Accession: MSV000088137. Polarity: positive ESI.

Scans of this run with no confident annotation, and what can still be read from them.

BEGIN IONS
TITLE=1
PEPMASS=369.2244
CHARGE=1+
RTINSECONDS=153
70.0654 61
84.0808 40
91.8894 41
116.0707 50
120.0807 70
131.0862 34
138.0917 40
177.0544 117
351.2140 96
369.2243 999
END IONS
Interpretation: Mass differences fit H2O to 351.2140. By mass alone: 138.0917 C8H12NO+, 120.0807 C8H10N+, 116.0707 C5H10NO2+, 84.0808 C5H10N+, 70.0654 C4H8N+. Often a marker: 120.0807 (phenylalanine immonium), 84.0808 (lysine or pipecolate immonium), 70.0654 (proline immonium); isomers are possible. No formula scored well. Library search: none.

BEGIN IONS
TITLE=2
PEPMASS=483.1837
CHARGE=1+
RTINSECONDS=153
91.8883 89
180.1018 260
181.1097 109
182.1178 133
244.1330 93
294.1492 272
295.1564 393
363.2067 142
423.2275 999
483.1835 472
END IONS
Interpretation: Ion formula C21H32NaO11+; adduct and structure open. Another ion of the same compound would help confirm this. Much of the strong signal is not assigned to this ion.

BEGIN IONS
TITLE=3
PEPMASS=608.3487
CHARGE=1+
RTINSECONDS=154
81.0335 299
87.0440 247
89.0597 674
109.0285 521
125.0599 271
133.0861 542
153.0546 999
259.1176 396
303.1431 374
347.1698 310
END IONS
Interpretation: Ion C25H54NO15+, likely [M+NH4]+ of C25H50O15; structure open. Class: Organooxygen compounds. A better scan would help confirm this. Confidence 0.87.
Ranked candidates for C25H50O15 [M+NH4]+: 0.10 OCCOCCOCCOCCOCCOCCOCCOCCOCCOCCOC1OCC(O)C(O)C1O (in silico) | 0.04 OCCOCCOCCOCCOCCOCCOCCOCCOCCOCCOC1OC(CO)C(O)C1O (in silico) | 0.03 O=C(O)OCCOCCOCCOCCOCCOCCOCCOCCOCCOCCOCCOCCO | 0.83 something else
Annotated peaks: 81.0335: C5H5O+ | 87.0440: C4H7O2+ | 89.0597: C4H9O2+ | 109.0285: C6H5O2+ | 125.0599: C7H9O2+ | 133.0861: C6H13O3+ | 153.0546: C8H9O3+ | 259.1176: C12H19O6+ | 303.1431: C14H23O7+

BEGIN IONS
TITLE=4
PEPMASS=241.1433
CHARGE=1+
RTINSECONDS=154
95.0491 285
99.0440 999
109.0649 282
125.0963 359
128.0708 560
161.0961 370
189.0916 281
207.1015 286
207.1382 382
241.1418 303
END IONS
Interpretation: Tentative composition C13H21O4+. Confidence 0.81.
Annotated peaks: 95.0491: C6H7O+ | 99.0440: C5H7O2+ | 109.0649: C7H9O+ | 125.0963: C8H13O+ | 161.0961: C11H13O+ | 189.0916: C12H13O2+ | 207.1015: C12H15O3+ | 241.1418: C13H21O4+ (precursor)

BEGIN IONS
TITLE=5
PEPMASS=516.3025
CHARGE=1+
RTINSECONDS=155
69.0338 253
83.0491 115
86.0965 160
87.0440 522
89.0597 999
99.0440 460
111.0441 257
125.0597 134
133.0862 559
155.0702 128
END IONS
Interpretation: Tentative composition C22H46NO12+. Confidence 0.69.
Ranked candidates for C22H42O12 [M+NH4]+: 0.28 OCCOCCOCCOCCOC1COC2C(OCCOCCOCCOCCO)COC12 | 0.06 O=C(CCCCC(=O)OCCOCCOCCOCCO)OCCOCCOCCOCCO | 0.03 OCCOCCOCCOCCOCCOC1COC2C(OCCOCCOCCO)COC12 (in silico) | 0.63 something else
Annotated peaks: 69.0338: C4H5O+ | 83.0491: C5H7O+ | 87.0440: C4H7O2+ | 89.0597: C4H9O2+ | 99.0440: C5H7O2+ | 111.0441: C6H7O2+ | 125.0597: C7H9O2+ | 133.0862: C6H13O3+ | 155.0702: C8H11O3+

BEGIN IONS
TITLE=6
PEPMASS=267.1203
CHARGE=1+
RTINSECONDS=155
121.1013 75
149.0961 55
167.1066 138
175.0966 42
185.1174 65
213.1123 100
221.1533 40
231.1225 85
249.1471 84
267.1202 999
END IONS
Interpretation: Ion C12H20NaO5+, likely [M+Na]+ of C12H20O5; structure open. Confidence 0.88.
Annotated peaks: 121.1013: C9H13+ | 149.0961: C10H13O+ | 167.1066: C10H15O2+ | 175.0966: C8H15O4+ | 185.1174: C10H17O3+ | 213.1123: C11H17O4+ | 231.1225: C11H19O5+ | 267.1202: C12H20NaO5+ (precursor)

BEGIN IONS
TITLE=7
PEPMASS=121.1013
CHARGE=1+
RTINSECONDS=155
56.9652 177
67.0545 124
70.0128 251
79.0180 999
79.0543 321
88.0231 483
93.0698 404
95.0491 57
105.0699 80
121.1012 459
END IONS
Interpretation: Ion formula C9H13+; adduct and structure open. A better scan would help confirm this. Much of the strong signal is not assigned to this ion.

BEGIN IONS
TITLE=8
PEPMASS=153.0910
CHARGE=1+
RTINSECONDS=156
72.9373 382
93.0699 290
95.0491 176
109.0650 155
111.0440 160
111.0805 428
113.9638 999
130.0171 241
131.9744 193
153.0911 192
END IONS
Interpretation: Ion C9H13O2+, likely [M+H]+ of C9H12O2; structure open.

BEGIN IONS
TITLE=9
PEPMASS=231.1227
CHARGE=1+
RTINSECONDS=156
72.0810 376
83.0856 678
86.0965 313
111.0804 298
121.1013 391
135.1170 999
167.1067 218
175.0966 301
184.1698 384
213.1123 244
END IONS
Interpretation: Mass differences fit H2O to 213.1123, CH2O2 + H2O to 167.1067. By mass alone: 167.1067 C10H15O2+, 121.1013 C9H13+, 111.0804 C7H11O+, 86.0965 C5H12N+, 83.0856 C6H11+, 72.0810 C4H10N+. Often a marker: 86.0965 (leucine or isoleucine immonium); isomers are possible. No formula scored well. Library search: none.

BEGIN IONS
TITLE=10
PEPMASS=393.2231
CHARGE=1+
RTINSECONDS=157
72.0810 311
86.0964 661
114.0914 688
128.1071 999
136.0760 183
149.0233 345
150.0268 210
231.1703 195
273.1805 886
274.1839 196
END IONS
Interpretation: Ion C17H33N2O8+, likely [M+H]+ of C17H32N2O8; structure open. Class: Carboxylic acids and derivatives. Confidence 0.83.
Annotated peaks: 72.0810: C4H10N+ | 86.0964: C5H12N+ | 114.0914: C6H12NO+ | 128.1071: C7H14NO+ | 136.0760: C8H10NO+ | 149.0233: C8H5O3+ | 231.1703: C11H23N2O3+ | 273.1805: C13H25N2O4+

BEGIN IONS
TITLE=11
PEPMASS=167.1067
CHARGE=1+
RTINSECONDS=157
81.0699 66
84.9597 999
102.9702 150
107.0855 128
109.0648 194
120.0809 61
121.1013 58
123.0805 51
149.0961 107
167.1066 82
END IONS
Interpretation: Ion C10H15O2+, likely [M+H]+ of C10H14O2; structure open. Much of the strong signal is not assigned to this ion.

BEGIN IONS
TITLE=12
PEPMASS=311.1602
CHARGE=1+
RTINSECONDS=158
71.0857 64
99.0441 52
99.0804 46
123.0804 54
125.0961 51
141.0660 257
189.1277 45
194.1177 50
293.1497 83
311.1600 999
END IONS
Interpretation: Ion C15H23N2O5+, likely [M+H]+ of C15H22N2O5; structure open. A better scan would help confirm this. Confidence 0.72.
Annotated peaks: 71.0857: C5H11+ | 99.0441: C5H7O2+ | 99.0804: C6H11O+ | 123.0804: C8H11O+ | 125.0961: C8H13O+ | 141.0660: C6H9N2O2+ | 189.1277: C13H17O+ | 194.1177: C11H16NO2+ | 293.1497: C15H21N2O4+ | 311.1600: C15H23N2O5+ (precursor)

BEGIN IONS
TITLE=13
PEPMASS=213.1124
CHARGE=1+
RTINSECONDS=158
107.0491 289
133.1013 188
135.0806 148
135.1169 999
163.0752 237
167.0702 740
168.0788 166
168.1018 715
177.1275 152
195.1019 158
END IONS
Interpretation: Ion C11H17O4+, likely [M+H]+ of C11H16O4; structure open. Confidence 0.77.
Ranked candidates for C11H16O4 [M+H]+: 0.15 4-(3-hydroxypropyl)-2,6-dimethoxyphenol, COc1cc(CCCO)cc(OC)c1O | 0.85 something else
Annotated peaks: 107.0491: C7H7O+ | 133.1013: C10H13+ | 135.0806: C9H11O+ | 135.1169: C10H15+ | 163.0752: C10H11O2+ | 167.0702: C9H11O3+ | 168.0788: C9H12O3+• | 195.1019: C11H15O3+

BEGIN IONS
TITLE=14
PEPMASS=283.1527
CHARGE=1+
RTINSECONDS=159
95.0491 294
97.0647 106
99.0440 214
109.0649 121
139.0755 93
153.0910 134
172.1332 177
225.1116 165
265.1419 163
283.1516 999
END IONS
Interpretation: Mass differences fit H2O to 265.1419. By mass alone: 172.1332 C9H18NO2+, 153.0910 C9H13O2+, 139.0755 C8H11O2+, 109.0649 C7H9O+, 99.0440 C5H7O2+, 97.0647 C6H9O+, 95.0491 C6H7O+. No formula scored well. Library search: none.

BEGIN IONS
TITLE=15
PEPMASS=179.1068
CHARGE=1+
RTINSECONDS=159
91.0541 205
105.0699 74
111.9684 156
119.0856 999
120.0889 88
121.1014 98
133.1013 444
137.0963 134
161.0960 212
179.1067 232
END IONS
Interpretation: Ion C11H15O2+, likely [M+H]+ of C11H14O2; structure open. Confidence 0.75.
Annotated peaks: 91.0541: C7H7+ | 105.0699: C8H9+ | 119.0856: C9H11+ | 121.1014: C9H13+ | 133.1013: C10H13+ | 137.0963: C9H13O+ | 161.0960: C11H13O+ | 179.1067: C11H15O2+ (precursor)

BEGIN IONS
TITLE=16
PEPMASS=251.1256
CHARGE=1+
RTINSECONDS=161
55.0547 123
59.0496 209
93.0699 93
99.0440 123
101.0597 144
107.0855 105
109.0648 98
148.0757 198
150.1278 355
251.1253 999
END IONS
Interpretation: Tentative composition C12H20NaO4+. Another ion of the same compound would help confirm this. Confidence 0.57.
Annotated peaks: 55.0547: C4H7+ | 59.0496: C3H7O+ | 93.0699: C7H9+ | 99.0440: C5H7O2+ | 101.0597: C5H9O2+ | 107.0855: C8H11+ | 109.0648: C7H9O+ | 251.1253: C12H20NaO4+ (precursor)

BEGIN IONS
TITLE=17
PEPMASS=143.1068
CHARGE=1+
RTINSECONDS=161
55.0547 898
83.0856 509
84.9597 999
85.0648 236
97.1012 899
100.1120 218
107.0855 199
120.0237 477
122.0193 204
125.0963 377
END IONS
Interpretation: Ion C8H15O2+, likely [M+H]+ of C8H14O2; structure open. Confidence 0.91.
Annotated peaks: 55.0547: C4H7+ | 83.0856: C6H11+ | 85.0648: C5H9O+ | 97.1012: C7H13+ | 107.0855: C8H11+ | 125.0963: C8H13O+

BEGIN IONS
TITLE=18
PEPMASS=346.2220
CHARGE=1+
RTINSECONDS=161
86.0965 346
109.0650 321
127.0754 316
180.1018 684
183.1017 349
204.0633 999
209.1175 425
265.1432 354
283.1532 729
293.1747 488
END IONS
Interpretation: Tentative composition C17H32NO6+. Confidence 0.59.
Annotated peaks: 109.0650: C7H9O+ | 127.0754: C7H11O2+ | 180.1018: C10H14NO2+ | 183.1017: C10H15O3+ | 265.1432: C15H21O4+ | 283.1532: C15H23O5+ | 293.1747: C17H25O4+

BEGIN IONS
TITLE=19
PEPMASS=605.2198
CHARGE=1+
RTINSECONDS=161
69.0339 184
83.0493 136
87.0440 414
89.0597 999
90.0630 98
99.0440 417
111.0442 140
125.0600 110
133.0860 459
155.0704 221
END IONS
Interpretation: [M+Na]+ of C28H38O13; a weak lead is Lyoniresinol 9'-glucoside, COc1cc(C2c3c(cc(OC)c(O)c3OC)CC(CO)C2COC2OC(CO)C(O)C(O)C2O)cc(OC)c1O or something close to it. Class: Lignan glycosides. Another ion of the same compound would help confirm this. Confidence 0.62.
Annotated peaks: 69.0339: C4H5O+ | 83.0493: C5H7O+ | 87.0440: C4H7O2+ | 89.0597: C4H9O2+ | 99.0440: C5H7O2+ | 111.0442: C6H7O2+ | 125.0600: C7H9O2+ | 133.0860: C6H13O3+ | 155.0704: C8H11O3+

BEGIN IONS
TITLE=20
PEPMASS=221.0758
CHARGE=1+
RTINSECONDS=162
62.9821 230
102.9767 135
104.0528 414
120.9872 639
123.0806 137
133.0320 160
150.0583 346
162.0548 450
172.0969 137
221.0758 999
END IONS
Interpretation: No formula scored well. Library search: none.

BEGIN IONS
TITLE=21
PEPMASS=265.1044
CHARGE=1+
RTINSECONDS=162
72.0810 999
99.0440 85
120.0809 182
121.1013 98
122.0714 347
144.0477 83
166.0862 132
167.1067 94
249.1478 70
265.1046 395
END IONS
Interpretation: By mass alone: 167.1067 C10H15O2+, 122.0714 C6H8N3+, 121.1013 C9H13+, 120.0809 C8H10N+, 99.0440 C5H7O2+, 72.0810 C4H10N+. Often a marker: 120.0809 (phenylalanine immonium); isomers are possible. Formula candidates: C10H13N6O3+ 0.32. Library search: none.

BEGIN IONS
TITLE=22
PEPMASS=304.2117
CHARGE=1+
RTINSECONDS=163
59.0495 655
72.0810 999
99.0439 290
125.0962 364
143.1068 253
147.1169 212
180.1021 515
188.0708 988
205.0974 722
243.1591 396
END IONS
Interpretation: Tentative composition C15H30NO5+. A better scan would help confirm this. Confidence 0.80.
Annotated peaks: 59.0495: C3H7O+ | 99.0439: C5H7O2+ | 125.0962: C8H13O+ | 143.1068: C8H15O2+ | 147.1169: C11H15+ | 243.1591: C13H23O4+

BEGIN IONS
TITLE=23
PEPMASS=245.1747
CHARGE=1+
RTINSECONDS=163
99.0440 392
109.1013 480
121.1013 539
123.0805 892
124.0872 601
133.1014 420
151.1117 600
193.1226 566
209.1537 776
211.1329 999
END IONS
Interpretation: Mass differences fit 2 H2O to 209.1537. By mass alone: 124.0872 C6H10N3+, 109.1013 C8H13+, 99.0440 C5H7O2+. No formula scored well. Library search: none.

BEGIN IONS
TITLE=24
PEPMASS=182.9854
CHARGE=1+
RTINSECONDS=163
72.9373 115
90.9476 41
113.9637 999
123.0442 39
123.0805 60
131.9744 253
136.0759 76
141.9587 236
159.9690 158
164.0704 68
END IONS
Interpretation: Reads as inorganic or metal-containing ion. Confidence 0.80.

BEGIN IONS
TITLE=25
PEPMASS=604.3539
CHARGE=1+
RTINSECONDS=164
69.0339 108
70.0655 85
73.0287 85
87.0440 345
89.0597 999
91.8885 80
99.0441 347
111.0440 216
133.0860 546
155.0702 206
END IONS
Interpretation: Ion C26H54NO14+, likely [M+NH4]+ of C26H50O14; structure open. Confidence 0.90.
Ranked candidates for C26H50O14 [M+NH4]+: 0.11 OCCOCCOCCOCCOCCOC1COC2C(OCCOCCOCCOCCOCCO)COC12 (in silico) | 0.04 OCCOCCOCCOCCOCCOCCOC1COC2C(OCCOCCOCCOCCO)COC12 (in silico) | 0.85 something else
Annotated peaks: 69.0339: C4H5O+ | 73.0287: C3H5O2+ | 87.0440: C4H7O2+ | 89.0597: C4H9O2+ | 99.0441: C5H7O2+ | 111.0440: C6H7O2+ | 133.0860: C6H13O3+ | 155.0702: C8H11O3+

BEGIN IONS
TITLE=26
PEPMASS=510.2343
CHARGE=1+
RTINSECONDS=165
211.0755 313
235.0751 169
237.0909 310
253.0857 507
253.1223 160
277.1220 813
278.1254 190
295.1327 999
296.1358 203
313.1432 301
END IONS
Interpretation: Ion C25H36NO10+, likely [M+NH4]+ of C25H32O10; structure open. Confidence 0.98.
Annotated peaks: 211.0755: C14H11O2+ | 235.0751: C16H11O2+ | 237.0909: C16H13O2+ | 253.0857: C16H13O3+ | 253.1223: C17H17O2+ | 277.1220: C19H17O2+ | 313.1432: C19H21O4+

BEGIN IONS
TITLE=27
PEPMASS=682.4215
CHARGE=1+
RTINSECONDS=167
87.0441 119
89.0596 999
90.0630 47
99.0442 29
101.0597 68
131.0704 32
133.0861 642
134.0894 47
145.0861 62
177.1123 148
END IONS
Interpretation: Ion C29H64NO16+, likely [M+NH4]+ of C29H60O16; structure open. Confidence 0.78.
Ranked candidates for C29H60O16 [M+NH4]+: 0.09 OCCOCCOCCOCCOCCOCCOCCOCC(O)COCCOCCOCCOCCOCCOCCO (in silico) | 0.05 COC(O)COCCOCCOCCOCCOCCOCCOCCOCCOCCOCCOCCOCCOCCO | 0.03 OCCOCCOCCOCCOCCOCCOCC(O)CC(O)COCCOCCOCCOCCOCCOCCO (in silico) | 0.83 something else
Annotated peaks: 87.0441: C4H7O2+ | 89.0596: C4H9O2+ | 101.0597: C5H9O2+ | 133.0861: C6H13O3+ | 145.0861: C7H13O3+ | 177.1123: C8H17O4+

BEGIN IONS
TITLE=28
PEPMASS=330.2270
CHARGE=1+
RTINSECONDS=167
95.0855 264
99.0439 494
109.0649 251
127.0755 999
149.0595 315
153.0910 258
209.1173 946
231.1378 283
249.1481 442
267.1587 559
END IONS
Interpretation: Ion C17H32NO5+, likely [M+NH4]+ of C17H28O5; structure open. Confidence 0.73.
Ranked candidates for C17H28O5 [M+NH4]+: 0.23 Arteether, CCOC1OC2OC3(C)CCC4C(C)CCC(C1C)C24OO3 | 0.77 something else
Annotated peaks: 95.0855: C7H11+ | 99.0439: C5H7O2+ | 109.0649: C7H9O+ | 127.0755: C7H11O2+ | 149.0595: C9H9O2+ | 153.0910: C9H13O2+ | 231.1378: C15H19O2+ | 249.1481: C15H21O3+ | 267.1587: C15H23O4+

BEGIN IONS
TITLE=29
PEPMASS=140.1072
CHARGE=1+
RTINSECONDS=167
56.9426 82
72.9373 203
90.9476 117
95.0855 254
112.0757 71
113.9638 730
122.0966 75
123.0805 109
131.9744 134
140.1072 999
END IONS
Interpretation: Tentative composition C8H14NO+.

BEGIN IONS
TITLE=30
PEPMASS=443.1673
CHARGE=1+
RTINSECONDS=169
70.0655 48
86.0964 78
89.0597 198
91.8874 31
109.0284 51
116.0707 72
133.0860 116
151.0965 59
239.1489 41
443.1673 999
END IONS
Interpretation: By mass alone: 151.0965 C6H15O4+, 133.0860 C6H13O3+, 116.0707 C5H10NO2+, 109.0284 C6H5O2+, 89.0597 C4H9O2+, 86.0964 C5H12N+, 70.0655 C4H8N+. Often a marker: 133.0860 (polyethylene glycol unit), 89.0597 (polyethylene glycol unit), 86.0964 (leucine or isoleucine immonium); isomers are possible. No formula scored well. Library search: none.

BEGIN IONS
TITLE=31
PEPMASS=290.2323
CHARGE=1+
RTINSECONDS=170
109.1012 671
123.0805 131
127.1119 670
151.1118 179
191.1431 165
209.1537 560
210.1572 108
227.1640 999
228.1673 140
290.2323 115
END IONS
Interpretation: Ion C15H32NO4+, likely [M+NH4]+ of C15H28O4; structure open. Confidence 0.85.
Annotated peaks: 109.1012: C8H13+ | 123.0805: C8H11O+ | 127.1119: C8H15O+ | 151.1118: C10H15O+ | 191.1431: C13H19O+ | 209.1537: C13H21O2+ | 227.1640: C13H23O3+ | 290.2323: C15H32NO4+ (precursor)

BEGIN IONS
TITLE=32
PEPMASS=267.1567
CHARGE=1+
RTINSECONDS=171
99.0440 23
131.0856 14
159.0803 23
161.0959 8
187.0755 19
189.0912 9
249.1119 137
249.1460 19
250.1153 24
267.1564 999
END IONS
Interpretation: Tentative composition C13H24NaO4+. A better scan would help confirm this.

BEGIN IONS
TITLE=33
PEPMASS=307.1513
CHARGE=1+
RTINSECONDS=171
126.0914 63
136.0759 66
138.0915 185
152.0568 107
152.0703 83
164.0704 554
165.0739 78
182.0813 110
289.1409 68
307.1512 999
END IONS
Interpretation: Ion formula C15H24NaO5+; adduct and structure open. Another ion of the same compound would help confirm this.

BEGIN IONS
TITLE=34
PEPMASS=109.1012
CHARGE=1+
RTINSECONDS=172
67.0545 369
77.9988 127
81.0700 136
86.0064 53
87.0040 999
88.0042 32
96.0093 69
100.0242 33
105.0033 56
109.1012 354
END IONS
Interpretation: Ion formula C8H13+; adduct and structure open. A better scan would help confirm this. Much of the strong signal is not assigned to this ion.
